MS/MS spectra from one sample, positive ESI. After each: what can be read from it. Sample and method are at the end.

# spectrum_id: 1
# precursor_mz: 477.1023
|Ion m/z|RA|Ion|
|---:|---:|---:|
|258.0521|165|C14H10O5+•|
|286.0468|377|C15H10O6+•|
|287.0504|13||
|301.0702|1000|C16H13O6+ (loss of C6H8O6)|
|302.0738|29||
|477.1008|33|C22H21O12+ precursor|
Assignment: Tentatively Chrysoeriol glucuronide, COc1cc(-c2cc(=O)c3c(O)cc(OC4OC(C(=O)O)C(O)C(O)C4O)cc3o2)ccc1O or a related isomer (C22H20O12, [M+H]+). Energy setting: 27.5.
Structure candidates for C22H20O12 [M+H]+, most likely first: Chrysoeriol glucuronide, COc1cc(-c2cc(=O)c3c(O)cc(OC4OC(C(=O)O)C(O)C(O)C4O)cc3o2)ccc1O (0.26); Diosmetin 7-glucuronide, COc1ccc(-c2cc(=O)c3c(O)cc(OC4OC(C(=O)O)C(O)C(O)C4O)cc3o2)cc1O (0.17); other (0.57)

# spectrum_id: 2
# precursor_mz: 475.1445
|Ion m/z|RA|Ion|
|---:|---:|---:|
|85.0290|378|C4H5O2+|
|193.0495|441|C10H9O4+|
|205.0495|507|C11H9O4+|
|247.0600|1000|C13H11O5+|
|259.0600|966|C14H11O5+|
|271.0601|432||
|277.0704|413|C14H13O6+ (loss of C6H14O7)|
|289.0703|867||
|301.0705|696||
|313.0683|653||
|325.0969|867||
|343.0802|512|C18H15O7+ (loss of C2H12O6)|
|373.0915|430|C19H17O8+ (loss of CH10O5)|
|391.1018|531|C19H19O9+ (loss of CH8O4)|
Assignment: Tentatively CC(=O)c1c(O)c(C2OC(CO)C(O)C(O)C2O)c(O)c2c1OC1(C2)OC(CO)C(O)C1O or a related isomer (C20H26O13, [M+H]+). Energy setting: 27.5.
Structure candidates, most likely first: CC(=O)c1c(O)c(C2OC(CO)C(O)C(O)C2O)c(O)c2c1OC1(C2)OC(CO)C(O)C1O as [M+H]+ (0.29); CC(=O)c1c(O)c(C2OC(CO)C(O)C(O)C2O)c(O)c(C2OC(CO)C(O)C(O)C2O)c1O as [M+H-H2O]+ (0.17); other (0.54)

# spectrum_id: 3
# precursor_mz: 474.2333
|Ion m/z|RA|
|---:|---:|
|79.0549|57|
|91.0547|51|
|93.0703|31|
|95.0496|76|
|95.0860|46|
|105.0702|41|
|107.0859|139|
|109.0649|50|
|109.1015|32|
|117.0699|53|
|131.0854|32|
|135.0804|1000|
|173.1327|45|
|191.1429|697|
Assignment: Candidate ion formulas, none certain: C22H36NO10+ (93% of fragment height). If right, neutral C22H32O10, [M+NH4]+. If C22H36NO10+: assigned ions: 191.1429 C13H19O+, 173.1327 C13H17+, 135.0804 C9H11O+, 117.0699 C9H9+, 109.0649 C7H9O+, 107.0859 C8H11+, 105.0702 C8H9+, 95.0860 C7H11+, 95.0496 C6H7O+, 91.0547 C7H7+, 79.0549 C6H7+. Energy setting: 27.5.

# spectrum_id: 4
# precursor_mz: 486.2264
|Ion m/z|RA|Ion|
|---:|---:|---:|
|67.0550|382|C5H7+|
|76.0222|717|C2H6NS+|
|81.0704|291|C6H9+|
|84.0449|241|C4H6NO+|
|95.0859|472|C7H11+|
|109.1016|295|C8H13+|
|116.0168|239|C4H6NOS+|
|147.0437|246|C9H7O2+|
|151.1479|165|C11H19+|
|162.0217|413|C5H8NO3S+|
|177.0546|220|C10H9O3+|
|179.0483|1000||
|179.1426|332|C12H19O+|
|411.1952|162|C20H31N2O5S+ (loss of C2H5NO2)|
Assignment: Ion C22H36N3O7S+, likely [M+H]+ of C22H35N3O7S; structure open. Class: Carboxylic acids and derivatives. Energy setting: 27.5.
Structure candidates for C22H35N3O7S [M+H]+, most likely first: CCCCCCCC=CC=CC(=O)NC(CCC(=O)NC(CS)C(=O)NCC(=O)O)C(=O)O (in silico) (0.11); CCCCCC=CC=CC(CC=O)SCC(NC(=O)CCC(N)C(=O)O)C(=O)NCC(=O)O (in silico) (0.03); other (0.86)

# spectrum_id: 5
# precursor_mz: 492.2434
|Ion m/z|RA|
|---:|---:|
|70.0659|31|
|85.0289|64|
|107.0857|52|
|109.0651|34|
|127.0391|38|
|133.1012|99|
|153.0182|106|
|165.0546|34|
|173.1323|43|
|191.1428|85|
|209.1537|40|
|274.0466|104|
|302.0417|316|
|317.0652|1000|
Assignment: Best ion formula, uncertain: C22H38NO11+. Much of the strong signal is not assigned to this ion. Energy setting: 27.5.

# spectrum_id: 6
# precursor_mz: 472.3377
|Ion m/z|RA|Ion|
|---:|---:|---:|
|55.0549|50|C4H7+|
|67.0551|58|C5H7+|
|69.0705|106|C5H9+|
|81.0703|75|C6H9+|
|86.0969|1000|C5H12N+|
|91.0547|43|C7H7+|
|93.0704|44|C7H9+|
|95.0859|99|C7H11+|
|121.1013|47|C9H13+|
|186.1488|761|C10H20NO2+|
|214.1434|337|C11H20NO3+|
|314.1953|250|C16H28NO5+ (loss of C8H18N2O)|
|399.2832|420||
|427.2808|48|C22H39N2O6+ (loss of C2H7N)|
Assignment: Best ion formula, uncertain: C24H46N3O6+. Energy setting: 27.5.

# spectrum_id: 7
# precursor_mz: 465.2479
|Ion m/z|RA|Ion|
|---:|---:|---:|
|67.0549|350|C5H7+|
|69.0706|175|C5H9+|
|79.0548|346|C6H7+|
|81.0705|439|C6H9+|
|91.0549|280|C7H7+|
|93.0704|445|C7H9+|
|95.0862|166|C7H11+|
|105.0701|188|C8H9+|
|107.0859|192|C8H11+|
|121.1013|314|C9H13+|
|133.1010|181|C10H13+|
|135.0440|173|C8H7O2+|
|163.0391|817|C9H7O3+|
|249.1848|1000|C16H25O2+|
Assignment: Ion C25H37O8+, likely [M+H]+ of C25H36O8; structure open. Energy setting: 27.5.

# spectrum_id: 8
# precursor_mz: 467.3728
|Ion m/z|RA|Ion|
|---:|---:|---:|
|55.0550|141|C4H7+|
|57.0707|376|C4H9+|
|67.0550|1000|C5H7+|
|69.0707|101|C5H9+|
|71.0863|267|C5H11+|
|81.0705|300|C6H9+|
|83.0861|145|C6H11+|
|85.1018|149|C6H13+|
|91.0546|68|C7H7+|
|95.0860|263|C7H11+|
|109.1014|779|C8H13+|
|173.1172|255|C9H17O3+|
|239.2370|70|C16H31O+|
|467.3733|799|C28H51O5+ precursor|
Assignment: Best ion formula, uncertain: C28H51O5+. Energy setting: 27.5.

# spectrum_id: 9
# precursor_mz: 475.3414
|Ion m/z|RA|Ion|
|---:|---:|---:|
|55.0551|188|C4H7+|
|67.0549|433|C5H7+|
|79.0548|265|C6H7+|
|81.0704|345|C6H9+|
|91.0547|281|C7H7+|
|93.0703|318|C7H9+|
|95.0860|554|C7H11+|
|105.0701|271|C8H9+|
|107.0858|198|C8H11+|
|119.0857|300|C9H11+|
|133.1012|203|C10H13+|
|145.1013|196|C11H13+|
|383.2947|233|C26H39O2+ (loss of C3H8O3)|
|475.3415|1000|C29H47O5+ precursor|
Assignment: Best ion formula, uncertain: C29H47O5+. Energy setting: 27.5.

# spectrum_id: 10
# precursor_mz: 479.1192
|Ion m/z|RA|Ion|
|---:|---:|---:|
|107.0494|345|C7H7O+|
|123.0442|1000|C7H7O2+|
|135.0440|319|C8H7O2+|
|139.0388|214|C7H7O3+|
|195.0286|425|C9H7O5+|
|207.0287|350|C10H7O5+|
|225.0390|319|C10H9O6+|
|231.0286|289|C12H7O5+|
|249.0389|237|C12H9O6+|
|291.0489|211||
|311.0547|677|C17H11O6+ (loss of C5H12O6)|
|329.0646|340||
|383.0757|352|C20H15O8+ (loss of C2H8O4)|
|435.1073|427||
Assignment: Best ion formula, uncertain: C22H23O12+. Energy setting: 27.5.

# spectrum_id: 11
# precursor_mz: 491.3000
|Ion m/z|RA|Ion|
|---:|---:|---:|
|67.0550|160|C5H7+|
|79.0549|152|C6H7+|
|81.0705|157|C6H9+|
|91.0546|103|C7H7+|
|93.0704|145|C7H9+|
|107.0495|179|C7H7O+|
|109.1015|89|C8H13+|
|121.0650|122|C8H9O+|
|137.0960|128|C9H13O+|
|165.0910|1000|C10H13O2+|
|367.2266|87||
|385.2370|127|C24H33O4+ (loss of C4H10O3)|
|459.2735|285|C27H39O6+ (loss of CH4O)|
|491.3004|231|C28H43O7+ precursor|
Assignment: Best ion formula, uncertain: C28H43O7+. Energy setting: 27.5.

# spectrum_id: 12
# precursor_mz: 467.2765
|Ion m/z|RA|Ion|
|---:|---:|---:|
|55.0550|65|C4H7+|
|57.0343|93|C3H5O+|
|57.0707|375|C4H9+|
|67.0550|146|C5H7+|
|71.0862|235|C5H11+|
|81.0705|139|C6H9+|
|83.0861|74|C6H11+|
|85.1019|112|C6H13+|
|95.0860|183|C7H11+|
|98.9846|449|H4O4P+|
|109.1014|84|C8H13+|
|155.0102|531|C3H8O5P+|
|313.2733|1000|C19H37O3+ (loss of C3H7O5P)|
|449.2640|139||
Assignment: Best ion formula, uncertain: C22H44O8P+. Class: Glycerophospholipids. Energy setting: 27.5.

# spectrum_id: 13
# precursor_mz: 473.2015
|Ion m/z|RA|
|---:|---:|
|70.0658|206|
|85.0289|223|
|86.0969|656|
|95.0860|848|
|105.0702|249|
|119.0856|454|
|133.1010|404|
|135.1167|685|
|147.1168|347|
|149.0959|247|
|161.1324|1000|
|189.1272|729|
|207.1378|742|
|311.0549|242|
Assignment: Losses from the precursor: C12H20O10 to 149.0959. Fragments with one fitting formula: 161.1324 C12H17+, 149.0959 C10H13O+, 147.1168 C11H15+, 135.1167 C10H15+, 133.1010 C10H13+, 119.0856 C9H11+, 105.0702 C8H9+, 95.0860 C7H11+, 86.0969 C5H12N+, 85.0289 C4H5O2+. Possible markers: 86.0969 (leucine or isoleucine immonium). Energy setting: 27.5.

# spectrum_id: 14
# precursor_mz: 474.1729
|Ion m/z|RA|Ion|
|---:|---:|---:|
|111.0555|36||
|120.0449|25||
|132.0444|256|C8H6NO+|
|134.0600|48|C8H8NO+|
|151.0613|103|C6H7N4O+|
|194.0673|50|C7H8N5O2+ (*C1CNc2[nH]c(N)nc(=O)c2N1C=O)|
|242.0921|56|C13H12N3O2+|
|257.1031|43|C13H13N4O2+|
|259.1188|103|C13H15N4O2+|
|284.1135|35||
|302.1245|170||
|327.1186|35||
|345.1301|1000|C15H17N6O4+ (loss of C5H7NO3)|
|474.1735|103|C20H24N7O7+ precursor|
Assignment: [M+H]+ of C20H23N7O7, probably Folinic acid, Nc1nc(=O)c2c([nH]1)NCC(CNc1ccc(C(=O)NC(CCC(=O)O)C(=O)O)cc1)N2C=O. Energy setting: 27.5.
Structure candidates for C20H23N7O7 [M+H]+, most likely first: Folinic acid, Nc1nc(=O)c2c([nH]1)NCC(CNc1ccc(C(=O)NC(CCC(=O)O)C(=O)O)cc1)N2C=O (0.71); other (0.29)

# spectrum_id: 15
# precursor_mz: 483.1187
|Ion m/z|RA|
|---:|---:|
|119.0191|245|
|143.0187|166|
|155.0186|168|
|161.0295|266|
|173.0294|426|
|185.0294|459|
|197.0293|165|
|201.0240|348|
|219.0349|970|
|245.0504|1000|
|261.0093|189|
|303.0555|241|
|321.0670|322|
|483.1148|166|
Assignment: Losses from the precursor: C6H10O5 to 321.0670, C6H12O6 to 303.0555. Energy setting: 27.5.

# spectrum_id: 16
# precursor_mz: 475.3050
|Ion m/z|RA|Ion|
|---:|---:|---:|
|55.0550|269|C4H7+|
|67.0550|939|C5H7+|
|79.0548|940|C6H7+|
|81.0705|997|C6H9+|
|91.0547|657|C7H7+|
|93.0703|1000|C7H9+|
|95.0860|401|C7H11+|
|105.0702|458|C8H9+|
|107.0858|360|C8H11+|
|147.1166|306|C11H15+|
|149.1324|253|C11H17+|
|171.1165|274|C13H15+|
|207.1380|298|C13H19O2+|
|475.3058|668|C28H43O6+ precursor|
Assignment: Best ion formula, uncertain: C28H43O6+. Energy setting: 27.5.

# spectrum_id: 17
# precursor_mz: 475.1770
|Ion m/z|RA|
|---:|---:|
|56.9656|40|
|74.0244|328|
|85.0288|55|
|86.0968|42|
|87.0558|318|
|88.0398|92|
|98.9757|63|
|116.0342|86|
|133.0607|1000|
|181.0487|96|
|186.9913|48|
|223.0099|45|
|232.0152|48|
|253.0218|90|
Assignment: Fragments with one fitting formula: 116.0342 C4H6NO3+, 88.0398 C3H6NO2+, 87.0558 C3H7N2O+, 85.0288 C4H5O2+. Energy setting: 27.5.

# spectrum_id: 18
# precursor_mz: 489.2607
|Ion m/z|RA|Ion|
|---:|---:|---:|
|67.0550|467|C5H7+|
|79.0549|365|C6H7+|
|81.0705|560|C6H9+|
|91.0547|204|C7H7+|
|93.0704|452|C7H9+|
|95.0860|403|C7H11+|
|98.9846|656|H4O4P+|
|107.0858|320|C8H11+|
|109.1015|220|C8H13+|
|121.1013|240|C9H13+|
|155.0103|568|C3H8O5P+|
|243.2107|197|C18H27+|
|261.2209|346|C18H29O+|
|335.2577|1000|C21H35O3+ (loss of C3H7O5P)|
Assignment: Best ion formula, uncertain: C24H42O8P+. Energy setting: 27.5.

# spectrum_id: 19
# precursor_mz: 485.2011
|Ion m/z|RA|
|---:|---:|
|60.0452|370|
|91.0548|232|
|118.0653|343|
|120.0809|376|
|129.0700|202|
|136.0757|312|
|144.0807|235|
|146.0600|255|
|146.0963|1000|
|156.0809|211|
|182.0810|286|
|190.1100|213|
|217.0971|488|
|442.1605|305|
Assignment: Fragments with one fitting formula: 156.0809 C11H10N+, 146.0963 C10H12N+, 144.0807 C10H10N+, 136.0757 C8H10NO+, 129.0700 C10H9+, 120.0809 C8H10N+, 118.0653 C8H8N+, 91.0548 C7H7+. Possible markers: 136.0757 (tyrosine immonium), 120.0809 (phenylalanine immonium), 91.0548 (benzyl or tropylium). Candidate ion formulas, none certain: C24H29N4O7+ (94% of fragment height). Energy setting: 27.5.

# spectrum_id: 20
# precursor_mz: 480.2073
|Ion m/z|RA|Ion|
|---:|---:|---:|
|61.0292|90|C2H5O2+|
|69.0343|189|C4H5O+|
|81.0342|75|C5H5O+|
|85.0290|1000|C4H5O2+|
|97.0289|267|C5H5O2+|
|109.0288|94|C6H5O2+|
|121.0649|616|C8H9O+|
|127.0390|263|C6H7O3+|
|145.0495|434|C6H9O4+|
|163.0603|154|C6H11O5+|
|187.0752|177|C12H11O2+|
|205.0858|163|C12H13O3+|
|247.0970|81|C14H15O4+|
|265.1065|84||
Assignment: Tentatively OCC1OC(OCCc2ccc(OC3OC(CO)C(O)C(O)C3O)cc2)C(O)C(O)C1O or a related isomer (C20H30O12, [M+NH4]+). Energy setting: 27.5.

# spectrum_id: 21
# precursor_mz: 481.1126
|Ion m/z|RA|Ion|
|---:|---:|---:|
|65.0393|69|C5H5+|
|93.0340|40|C6H5O+|
|111.0443|45|C6H7O2+|
|139.0387|45|C7H7O3+|
|153.0182|142|C7H5O4+|
|241.0492|50|C14H9O4+|
|257.0442|66|C14H9O5+|
|287.0548|66|C15H11O6+ (loss of C10H10O4)|
|313.0694|47||
|314.0779|186|C17H14O6+•|
|315.0496|96|C16H11O7+ (loss of C9H10O3)|
|315.0863|218|C17H15O6+ (loss of C8H6O4)|
|435.0710|189|C23H15O9+ (loss of C2H6O)|
|481.1125|1000|C25H21O10+ precursor|
Assignment: Ion C25H21O10+, likely [M+H]+ of C25H20O10; structure open. Energy setting: 27.5.

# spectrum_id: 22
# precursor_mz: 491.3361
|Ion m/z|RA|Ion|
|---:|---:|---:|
|67.0549|101|C5H7+|
|79.0548|84|C6H7+|
|81.0705|106|C6H9+|
|91.0547|61|C7H7+|
|93.0704|78|C7H9+|
|95.0860|59|C7H11+|
|107.0494|72|C7H7O+|
|109.1016|73|C8H13+|
|121.0651|61|C8H9O+|
|123.1169|79|C9H15+|
|137.0960|127|C9H13O+|
|165.0910|1000|C10H13O2+|
|385.2372|76||
|459.2740|112||
Assignment: Ion C29H47O6+, likely [M+H]+ of C29H46O6; structure open. Class: Prenol lipids. Energy setting: 27.5.
Structure candidates for C29H46O6 [M+H]+, most likely first: Cc1c(C)c2c(c(C)c1O)CCC(C)(CCCC(C)CCCC(C)CCCC(C(=O)O)C(=O)O)O2 (in silico) (0.09); Cc1c(C)c2c(c(C)c1O)CCC(C)(CCCC(C)CCCC(CCCC(C)C(=O)O)C(=O)O)O2 (in silico) (0.04); Cc1c(C)c2c(c(C)c1O)CCC(C)(CCCC(CCCC(C)CCCC(C)C(=O)O)C(=O)O)O2 (in silico) (0.03); other (0.84)

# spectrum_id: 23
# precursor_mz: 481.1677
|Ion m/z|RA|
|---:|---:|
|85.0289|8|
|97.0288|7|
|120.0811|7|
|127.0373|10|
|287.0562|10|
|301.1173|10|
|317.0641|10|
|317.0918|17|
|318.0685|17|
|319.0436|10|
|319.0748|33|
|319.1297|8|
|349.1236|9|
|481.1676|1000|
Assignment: Fragments with one fitting formula: 120.0811 C8H10N+, 97.0288 C5H5O2+, 85.0289 C4H5O2+. Possible markers: 120.0811 (phenylalanine immonium). Energy setting: 27.5.

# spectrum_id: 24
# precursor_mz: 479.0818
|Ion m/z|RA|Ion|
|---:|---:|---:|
|111.0078|13||
|121.0285|13||
|137.0232|45|C7H5O3+|
|153.0181|50|C7H5O4+|
|165.0181|27||
|201.0545|25||
|229.0494|56|C13H9O4+|
|257.0442|38||
|285.0391|15||
|303.0494|1000|C15H11O7+ (loss of C6H8O6)|
|304.0529|27||
|479.0814|34|C21H19O13+ precursor|
Assignment: Tentatively O=C(O)C1OC(Oc2cc(O)c3c(=O)cc(-c4ccc(O)c(O)c4)oc3c2O)C(O)C(O)C1O or a related isomer (C21H18O13, [M+H]+). Class: Flavonoids. Energy setting: 27.5.

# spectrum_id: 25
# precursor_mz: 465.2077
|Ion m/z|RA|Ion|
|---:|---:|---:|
|69.0342|123|C4H5O+|
|71.0499|419|C4H7O+|
|85.0290|162|C4H5O2+|
|97.0288|92|C5H5O2+|
|98.0604|707|C5H8NO+|
|99.0444|400|C5H7O2+|
|116.0708|309|C5H10NO2+|
|176.0705|207|C10H10NO2+|
|188.0916|128|C8H14NO4+|
|218.0811|134|C12H12NO3+|
|235.1072|254|C12H15N2O3+|
|250.1072|166|C13H16NO4+|
|303.1547|1000|C13H23N2O6+ (loss of C6H10O5)|
|465.2077|800|C19H33N2O11+ precursor|
Assignment: Tentatively COC1=C(NC(CCC(N)=O)COC2OC(CO)C(O)C(O)C2O)CC(O)(CO)CC1=O or a related isomer (C19H32N2O11, [M+H]+). Energy setting: 27.5.
Structure candidates for C19H32N2O11 [M+H]+, most likely first: COC1=C(NC(CCC(N)=O)COC2OC(CO)C(O)C(O)C2O)CC(O)(CO)CC1=O (0.26); COC1=C(NC(CCC(N)=O)COC2C(CO)OC(O)C(O)C2O)CC(O)(CO)CC1=O (0.13); other (0.61)

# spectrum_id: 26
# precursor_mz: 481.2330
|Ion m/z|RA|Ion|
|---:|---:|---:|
|55.0551|31||
|67.0551|13||
|71.0737|15||
|81.0705|12||
|86.0970|1000|C5H12N+|
|103.0546|262|C8H7+|
|120.0446|15||
|131.0492|909|C9H7O+|
|132.0524|14||
|216.1382|246|C14H18NO+|
|244.1332|429|C15H18NO2+|
|333.1816|16||
|344.1845|37||
|351.1909|42|C18H27N2O5+ (loss of C9H6O)|
Assignment: Ion C27H33N2O6+, likely [M+H]+ of C27H32N2O6; structure open. Energy setting: 27.5.
Structure candidates for C27H32N2O6 [M+H]+, most likely first: CC(C)C(OC(=O)C(C(C)C)N(C)C(=O)C=Cc1ccccc1)C(=O)Nc1ccccc1C(=O)O (in silico) (0.12); other (0.88)

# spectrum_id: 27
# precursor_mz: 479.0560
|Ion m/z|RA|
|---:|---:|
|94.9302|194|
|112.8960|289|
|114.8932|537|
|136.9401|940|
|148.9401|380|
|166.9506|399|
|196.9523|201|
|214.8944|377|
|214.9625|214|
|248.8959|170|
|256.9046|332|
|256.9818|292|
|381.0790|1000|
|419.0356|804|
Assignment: Likely inorganic or metal-containing ion. Energy setting: 27.5.

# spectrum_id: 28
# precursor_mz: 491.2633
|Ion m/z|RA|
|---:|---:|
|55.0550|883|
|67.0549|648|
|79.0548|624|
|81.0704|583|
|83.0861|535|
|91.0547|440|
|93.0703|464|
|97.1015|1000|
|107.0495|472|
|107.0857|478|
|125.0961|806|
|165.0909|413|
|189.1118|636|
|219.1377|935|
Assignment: Fragments with one fitting formula: 125.0961 C8H13O+, 107.0857 C8H11+, 107.0495 C7H7O+, 97.1015 C7H13+, 93.0703 C7H9+, 91.0547 C7H7+, 83.0861 C6H11+, 81.0704 C6H9+, 79.0548 C6H7+. Possible markers: 91.0547 (benzyl or tropylium). Energy setting: 27.5.

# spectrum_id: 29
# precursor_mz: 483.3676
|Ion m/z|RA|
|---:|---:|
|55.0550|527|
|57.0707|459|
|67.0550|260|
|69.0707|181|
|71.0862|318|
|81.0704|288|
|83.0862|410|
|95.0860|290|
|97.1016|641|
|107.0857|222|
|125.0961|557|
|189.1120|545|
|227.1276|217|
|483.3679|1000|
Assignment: Candidate ion formulas, none certain: C28H51O6+ (56% of fragment height). If right, neutral C28H50O6, [M+H]+. If C28H51O6+: fragments: 227.1276 C12H19O4+, 189.1120 C9H17O4+, 125.0961 C8H13O+, 107.0857 C8H11+, 97.1016 C7H13+, 95.0860 C7H11+, 83.0862 C6H11+, 81.0704 C6H9+, 71.0862 C5H11+, 69.0707 C5H9+, 67.0550 C5H7+, 57.0707 C4H9+, 55.0550 C4H7+. Energy setting: 27.5.

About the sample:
Species named by the depositors: Cyperus rotundus
MS platform: Q Exactive
Study: Reference metabolome of Cyperus rotundus, several tissues, redundant spectra removed
